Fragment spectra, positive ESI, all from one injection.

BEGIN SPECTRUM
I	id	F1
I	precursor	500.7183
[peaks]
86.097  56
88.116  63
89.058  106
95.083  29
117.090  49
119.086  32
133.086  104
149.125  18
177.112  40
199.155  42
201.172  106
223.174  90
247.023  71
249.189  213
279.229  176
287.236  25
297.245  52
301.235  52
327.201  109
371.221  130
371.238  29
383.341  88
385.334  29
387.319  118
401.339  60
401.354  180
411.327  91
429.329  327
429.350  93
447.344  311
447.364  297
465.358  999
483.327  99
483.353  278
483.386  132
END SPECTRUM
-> By mass alone: 133.086 C6H13O3+, 86.097 C5H12N+. Retention time: 36 s.

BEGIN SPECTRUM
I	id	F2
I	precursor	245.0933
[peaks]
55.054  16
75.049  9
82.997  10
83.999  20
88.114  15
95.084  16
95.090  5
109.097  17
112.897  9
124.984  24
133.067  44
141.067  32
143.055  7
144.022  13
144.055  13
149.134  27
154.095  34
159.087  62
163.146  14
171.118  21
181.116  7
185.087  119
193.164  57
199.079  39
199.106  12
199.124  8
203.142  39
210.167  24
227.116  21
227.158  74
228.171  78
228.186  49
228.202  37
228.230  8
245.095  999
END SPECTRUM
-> By mass alone: 55.054 C4H7+. Retention time: 29 s.

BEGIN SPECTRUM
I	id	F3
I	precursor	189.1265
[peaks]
77.040  117
79.058  42
88.113  140
91.055  16
95.052  17
103.054  78 C8H7+
105.070  251 C8H9+
119.084  56
128.067  39
129.117  87
133.065  999 C9H9O+
137.058  40
145.099  108
159.092  43
171.124  33
172.099  34
172.121  67
189.127  991 C13H17O+ (precursor)
END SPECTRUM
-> Ion C13H17O+, likely [M+H]+ of C13H16O; structure open. This scan alone may not settle the call. Confidence 0.77. Retention time: 88 s.

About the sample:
Organism: Homo sapiens
Run details: material: plasma; clinical group: healthy control; treatment: peak exercise; method: reversed-phase LC-MS, positive mode, QTOF
Project: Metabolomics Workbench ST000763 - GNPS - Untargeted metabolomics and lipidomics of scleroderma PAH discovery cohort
